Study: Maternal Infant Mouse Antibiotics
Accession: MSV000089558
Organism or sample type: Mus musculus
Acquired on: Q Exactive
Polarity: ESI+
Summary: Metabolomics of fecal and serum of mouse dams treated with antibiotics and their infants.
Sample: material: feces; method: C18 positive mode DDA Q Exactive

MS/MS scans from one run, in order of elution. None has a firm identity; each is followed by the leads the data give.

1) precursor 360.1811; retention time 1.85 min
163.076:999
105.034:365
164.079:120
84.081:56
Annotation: [M+NH4]+ of C20H22O5; best candidate, uncertain: Di(propylene glycol) dibenzoate, CC(COCC(C)OC(=O)c1ccccc1)OC(=O)c1ccccc1. Class: Benzene and substituted derivatives. Confidence 0.63.
Peak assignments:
163.076: C10H11O2+ (C10H15NO3 lost)
105.034: C7H5O+
Structure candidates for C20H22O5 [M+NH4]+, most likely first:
0.63 Di(propylene glycol) dibenzoate, CC(COCC(C)OC(=O)c1ccccc1)OC(=O)c1ccccc1
0.14 2-(2-benzoyloxypropoxy)propyl benzoate, CC(COC(=O)c1ccccc1)OCC(C)OC(=O)c1ccccc1
0.06 2-(1-benzoyloxypropan-2-yloxy)propyl benzoate, CC(COC(=O)c1ccccc1)OC(C)COC(=O)c1ccccc1
0.04 3-(3-benzoyloxypropoxy)propyl benzoate, O=C(OCCCOCCCOC(=O)c1ccccc1)c1ccccc1
0.13 other

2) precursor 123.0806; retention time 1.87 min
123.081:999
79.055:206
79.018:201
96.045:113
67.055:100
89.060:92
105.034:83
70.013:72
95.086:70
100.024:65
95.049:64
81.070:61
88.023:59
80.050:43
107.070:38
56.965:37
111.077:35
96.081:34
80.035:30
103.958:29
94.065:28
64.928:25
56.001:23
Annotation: Likely formula C8H10O ([M+H]+, ion C8H11O+).

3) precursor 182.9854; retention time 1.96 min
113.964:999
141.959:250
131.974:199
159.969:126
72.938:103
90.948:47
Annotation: Reads as inorganic or metal-containing ion. Confidence 0.80.

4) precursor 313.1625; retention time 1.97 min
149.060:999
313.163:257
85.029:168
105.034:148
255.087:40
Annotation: By mass alone: 85.029 C4H5O2+. Formula candidates: C14H26NaO6+ 0.09. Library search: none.

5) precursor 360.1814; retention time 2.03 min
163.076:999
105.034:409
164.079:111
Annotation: [M+NH4]+ of C20H22O5; best candidate, uncertain: Di(propylene glycol) dibenzoate, CC(COCC(C)OC(=O)c1ccccc1)OC(=O)c1ccccc1. Confidence 0.63.
Peak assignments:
163.076: C10H11O2+ (C10H15NO3 lost)
105.034: C7H5O+
Structure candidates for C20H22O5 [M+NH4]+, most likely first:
0.63 Di(propylene glycol) dibenzoate, CC(COCC(C)OC(=O)c1ccccc1)OC(=O)c1ccccc1
0.14 2-(2-benzoyloxypropoxy)propyl benzoate, CC(COC(=O)c1ccccc1)OCC(C)OC(=O)c1ccccc1
0.06 2-(1-benzoyloxypropan-2-yloxy)propyl benzoate, CC(COC(=O)c1ccccc1)OC(C)COC(=O)c1ccccc1
0.04 3-(3-benzoyloxypropoxy)propyl benzoate, O=C(OCCCOCCCOC(=O)c1ccccc1)c1ccccc1
0.13 other

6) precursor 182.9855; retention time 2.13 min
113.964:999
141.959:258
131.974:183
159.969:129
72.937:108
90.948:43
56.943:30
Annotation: Reads as inorganic or metal-containing ion. Confidence 0.80.

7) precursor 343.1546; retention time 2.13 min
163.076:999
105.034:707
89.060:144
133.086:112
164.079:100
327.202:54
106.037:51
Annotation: [M+H]+ of C20H22O5; best candidate, uncertain: Di(propylene glycol) dibenzoate, CC(COCC(C)OC(=O)c1ccccc1)OC(=O)c1ccccc1. Class: Benzene and substituted derivatives. Confidence 0.59.
Peak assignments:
163.076: C10H11O2+ (C10H12O3 lost)
105.034: C7H5O+
Structure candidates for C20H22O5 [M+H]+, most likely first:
0.59 Di(propylene glycol) dibenzoate, CC(COCC(C)OC(=O)c1ccccc1)OC(=O)c1ccccc1
0.11 2-(2-benzoyloxypropoxy)propyl benzoate, CC(COC(=O)c1ccccc1)OCC(C)OC(=O)c1ccccc1
0.10 3-(3-benzoyloxypropoxy)propyl benzoate, O=C(OCCCOCCCOC(=O)c1ccccc1)c1ccccc1
0.09 2-(1-benzoyloxypropan-2-yloxy)propyl benzoate, CC(COC(=O)c1ccccc1)OC(C)COC(=O)c1ccccc1
0.11 other

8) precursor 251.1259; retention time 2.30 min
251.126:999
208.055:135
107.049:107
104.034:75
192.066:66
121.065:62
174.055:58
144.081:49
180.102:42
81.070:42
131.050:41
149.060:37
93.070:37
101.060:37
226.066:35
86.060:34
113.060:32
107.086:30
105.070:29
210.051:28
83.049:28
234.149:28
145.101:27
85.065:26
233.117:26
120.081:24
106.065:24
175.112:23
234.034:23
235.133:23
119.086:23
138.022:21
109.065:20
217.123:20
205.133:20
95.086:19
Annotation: By mass alone: 144.081 C10H10N+, 120.081 C8H10N+, 113.060 C6H9O2+, 109.065 C7H9O+, 107.086 C8H11+, 106.065 C7H8N+, 105.070 C8H9+, 104.034 C3H6NO3+, 101.060 C5H9O2+, 95.086 C7H11+, 93.070 C7H9+, 86.060 C4H8NO+, 85.065 C5H9O+, 83.049 C5H7O+, 81.070 C6H9+. Possible markers: 120.081 (phenylalanine immonium). Formula: undetermined. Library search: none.
